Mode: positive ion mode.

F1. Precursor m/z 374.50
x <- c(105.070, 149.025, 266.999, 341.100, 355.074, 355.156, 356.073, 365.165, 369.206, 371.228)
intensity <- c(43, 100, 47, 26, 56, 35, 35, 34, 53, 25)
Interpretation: Reads as siloxane background ion. A better scan would help confirm this. Estimated probability 0.93. Eluted at 822 s.

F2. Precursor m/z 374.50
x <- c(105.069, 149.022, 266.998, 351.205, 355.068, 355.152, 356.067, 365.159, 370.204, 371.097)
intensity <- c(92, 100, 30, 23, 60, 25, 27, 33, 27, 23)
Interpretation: Reads as siloxane background ion. A better scan would help confirm this. Estimated probability 0.93. Eluted at 823 s.

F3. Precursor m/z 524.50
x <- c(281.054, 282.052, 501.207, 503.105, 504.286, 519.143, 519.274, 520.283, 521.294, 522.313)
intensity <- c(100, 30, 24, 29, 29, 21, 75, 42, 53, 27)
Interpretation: Reads as siloxane background ion. A better scan would help confirm this. Estimated probability 0.93. Eluted at 823 s.

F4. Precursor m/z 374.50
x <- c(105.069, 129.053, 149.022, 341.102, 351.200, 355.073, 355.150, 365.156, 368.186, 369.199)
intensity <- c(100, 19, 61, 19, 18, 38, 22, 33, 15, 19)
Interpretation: Reads as siloxane background ion. A better scan would help confirm this. Estimated probability 0.93. Eluted at 823 s.

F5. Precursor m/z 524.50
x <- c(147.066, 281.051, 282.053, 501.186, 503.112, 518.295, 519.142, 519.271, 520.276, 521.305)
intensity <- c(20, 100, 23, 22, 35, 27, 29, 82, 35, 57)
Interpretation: Reads as siloxane background ion. A better scan would help confirm this. Estimated probability 0.93. Eluted at 824 s.

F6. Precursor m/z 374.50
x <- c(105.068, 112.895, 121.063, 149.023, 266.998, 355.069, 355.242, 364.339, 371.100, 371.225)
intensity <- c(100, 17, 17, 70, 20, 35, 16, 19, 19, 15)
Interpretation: Reads as siloxane background ion. A better scan would help confirm this. Estimated probability 0.93. Eluted at 824 s.

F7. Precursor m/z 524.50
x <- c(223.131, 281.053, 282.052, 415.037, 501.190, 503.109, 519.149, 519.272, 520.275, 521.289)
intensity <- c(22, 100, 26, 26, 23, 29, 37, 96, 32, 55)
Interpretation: Reads as siloxane background ion. A better scan would help confirm this. Estimated probability 0.93. Eluted at 824 s.

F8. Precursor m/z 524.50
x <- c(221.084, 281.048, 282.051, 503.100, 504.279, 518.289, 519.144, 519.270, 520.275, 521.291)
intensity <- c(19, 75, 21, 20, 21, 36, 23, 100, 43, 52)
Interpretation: Reads as siloxane background ion. A better scan would help confirm this. Estimated probability 0.93. Eluted at 825 s.

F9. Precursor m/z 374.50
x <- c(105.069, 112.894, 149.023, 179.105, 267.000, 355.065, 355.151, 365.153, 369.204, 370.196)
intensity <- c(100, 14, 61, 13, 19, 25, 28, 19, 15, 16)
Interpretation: Reads as siloxane background ion. A better scan would help confirm this. Estimated probability 0.93. Eluted at 825 s.

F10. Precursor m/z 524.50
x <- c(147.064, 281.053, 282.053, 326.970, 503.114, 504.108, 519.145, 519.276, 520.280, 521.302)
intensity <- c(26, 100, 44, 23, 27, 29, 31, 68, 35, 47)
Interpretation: Reads as siloxane background ion. A better scan would help confirm this. Estimated probability 0.93. Eluted at 826 s.

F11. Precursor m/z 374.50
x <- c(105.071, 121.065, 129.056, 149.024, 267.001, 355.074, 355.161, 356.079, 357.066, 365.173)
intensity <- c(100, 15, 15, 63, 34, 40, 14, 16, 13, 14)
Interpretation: Reads as siloxane background ion. A better scan would help confirm this. Estimated probability 0.93. Eluted at 826 s.

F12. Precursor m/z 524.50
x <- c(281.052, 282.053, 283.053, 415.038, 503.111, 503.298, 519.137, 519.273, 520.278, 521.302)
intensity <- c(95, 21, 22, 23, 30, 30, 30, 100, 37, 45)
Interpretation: Reads as siloxane background ion. A better scan would help confirm this. Estimated probability 0.93. Eluted at 826 s.

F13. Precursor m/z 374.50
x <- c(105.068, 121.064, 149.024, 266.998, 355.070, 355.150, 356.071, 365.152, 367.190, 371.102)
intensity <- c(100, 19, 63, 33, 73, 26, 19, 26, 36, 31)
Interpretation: Reads as siloxane background ion. A better scan would help confirm this. Estimated probability 0.93. Eluted at 827 s.

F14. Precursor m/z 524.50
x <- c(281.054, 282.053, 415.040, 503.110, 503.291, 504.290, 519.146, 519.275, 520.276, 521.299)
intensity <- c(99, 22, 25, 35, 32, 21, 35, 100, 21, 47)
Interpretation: Reads as siloxane background ion. A better scan would help confirm this. Estimated probability 0.93. Eluted at 828 s.

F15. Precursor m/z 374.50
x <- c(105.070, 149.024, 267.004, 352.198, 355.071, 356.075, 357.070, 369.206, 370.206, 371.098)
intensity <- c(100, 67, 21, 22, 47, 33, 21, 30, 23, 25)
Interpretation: Reads as siloxane background ion. A better scan would help confirm this. Estimated probability 0.93. Eluted at 828 s.

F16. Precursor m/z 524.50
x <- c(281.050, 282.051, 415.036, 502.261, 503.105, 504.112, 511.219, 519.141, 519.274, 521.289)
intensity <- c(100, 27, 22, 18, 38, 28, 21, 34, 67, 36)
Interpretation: Reads as siloxane background ion. A better scan would help confirm this. Estimated probability 0.93. Eluted at 828 s.

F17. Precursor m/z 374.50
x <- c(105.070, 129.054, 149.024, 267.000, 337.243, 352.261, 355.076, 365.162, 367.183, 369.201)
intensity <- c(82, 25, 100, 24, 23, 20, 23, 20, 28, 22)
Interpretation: Reads as siloxane background ion. A better scan would help confirm this. Estimated probability 0.93. Eluted at 829 s.

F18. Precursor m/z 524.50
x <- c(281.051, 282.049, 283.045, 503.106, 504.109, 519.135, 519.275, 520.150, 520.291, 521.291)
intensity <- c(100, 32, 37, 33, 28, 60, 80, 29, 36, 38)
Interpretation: Reads as siloxane background ion. A better scan would help confirm this. Estimated probability 0.93. Eluted at 829 s.

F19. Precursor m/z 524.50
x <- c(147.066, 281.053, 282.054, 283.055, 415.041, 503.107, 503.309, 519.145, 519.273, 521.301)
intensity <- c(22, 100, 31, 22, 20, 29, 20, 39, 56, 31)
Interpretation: Reads as siloxane background ion. A better scan would help confirm this. Estimated probability 0.93. Eluted at 830 s.

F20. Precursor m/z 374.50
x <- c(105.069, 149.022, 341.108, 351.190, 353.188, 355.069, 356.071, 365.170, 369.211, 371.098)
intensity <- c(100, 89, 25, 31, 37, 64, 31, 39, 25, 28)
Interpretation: Reads as siloxane background ion. A better scan would help confirm this. Estimated probability 0.93. Eluted at 830 s.

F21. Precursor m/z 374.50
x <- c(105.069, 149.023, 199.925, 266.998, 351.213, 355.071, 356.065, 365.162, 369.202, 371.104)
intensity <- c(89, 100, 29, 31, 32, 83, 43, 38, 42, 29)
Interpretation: Reads as siloxane background ion. A better scan would help confirm this. Estimated probability 0.93. Eluted at 831 s.

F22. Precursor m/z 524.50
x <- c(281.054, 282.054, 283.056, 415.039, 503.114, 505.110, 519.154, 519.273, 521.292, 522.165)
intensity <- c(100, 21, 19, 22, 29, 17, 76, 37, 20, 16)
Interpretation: Reads as siloxane background ion. A better scan would help confirm this. Estimated probability 0.93. Eluted at 831 s.

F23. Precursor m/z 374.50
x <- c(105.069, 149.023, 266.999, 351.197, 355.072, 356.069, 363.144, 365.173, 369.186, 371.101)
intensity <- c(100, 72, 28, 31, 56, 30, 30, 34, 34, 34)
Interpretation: Reads as siloxane background ion. A better scan would help confirm this. Estimated probability 0.93. Eluted at 832 s.

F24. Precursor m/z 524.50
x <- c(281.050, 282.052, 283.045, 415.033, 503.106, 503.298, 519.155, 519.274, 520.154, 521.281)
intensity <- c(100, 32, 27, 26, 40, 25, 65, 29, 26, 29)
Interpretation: Reads as siloxane background ion. A better scan would help confirm this. Estimated probability 0.93. Eluted at 832 s.

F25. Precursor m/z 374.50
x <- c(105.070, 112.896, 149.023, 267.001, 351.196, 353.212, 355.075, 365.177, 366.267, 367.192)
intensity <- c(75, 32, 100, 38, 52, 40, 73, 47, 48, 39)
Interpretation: Reads as siloxane background ion. A better scan would help confirm this. Estimated probability 0.93. Eluted at 832 s.

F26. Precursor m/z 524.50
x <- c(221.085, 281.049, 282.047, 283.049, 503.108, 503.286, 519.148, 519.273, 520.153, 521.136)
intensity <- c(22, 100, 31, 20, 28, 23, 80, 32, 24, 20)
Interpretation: Reads as siloxane background ion. A better scan would help confirm this. Estimated probability 0.93. Eluted at 832 s.

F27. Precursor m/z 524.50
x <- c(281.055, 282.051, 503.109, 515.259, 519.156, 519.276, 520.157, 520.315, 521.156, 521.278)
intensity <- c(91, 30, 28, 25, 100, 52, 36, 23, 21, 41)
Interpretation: Reads as siloxane background ion. A better scan would help confirm this. Estimated probability 0.93. Eluted at 833 s.

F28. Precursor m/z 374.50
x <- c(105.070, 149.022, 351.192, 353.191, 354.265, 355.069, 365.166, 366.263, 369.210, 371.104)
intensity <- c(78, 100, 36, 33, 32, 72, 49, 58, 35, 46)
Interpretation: Reads as siloxane background ion. A better scan would help confirm this. Estimated probability 0.93. Eluted at 834 s.

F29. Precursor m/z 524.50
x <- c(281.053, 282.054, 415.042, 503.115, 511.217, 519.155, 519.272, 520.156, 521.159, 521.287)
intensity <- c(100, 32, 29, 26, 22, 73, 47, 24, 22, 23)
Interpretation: Reads as siloxane background ion. A better scan would help confirm this. Estimated probability 0.93. Eluted at 834 s.

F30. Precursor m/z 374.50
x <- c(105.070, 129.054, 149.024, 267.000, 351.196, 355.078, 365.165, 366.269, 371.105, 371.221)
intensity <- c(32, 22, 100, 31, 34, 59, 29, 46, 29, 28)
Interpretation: Reads as siloxane background ion. A better scan would help confirm this. Estimated probability 0.93. Eluted at 834 s.

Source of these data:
Organism or sample type: Homo sapiens
Instrument: TripleTOF 5600+
Study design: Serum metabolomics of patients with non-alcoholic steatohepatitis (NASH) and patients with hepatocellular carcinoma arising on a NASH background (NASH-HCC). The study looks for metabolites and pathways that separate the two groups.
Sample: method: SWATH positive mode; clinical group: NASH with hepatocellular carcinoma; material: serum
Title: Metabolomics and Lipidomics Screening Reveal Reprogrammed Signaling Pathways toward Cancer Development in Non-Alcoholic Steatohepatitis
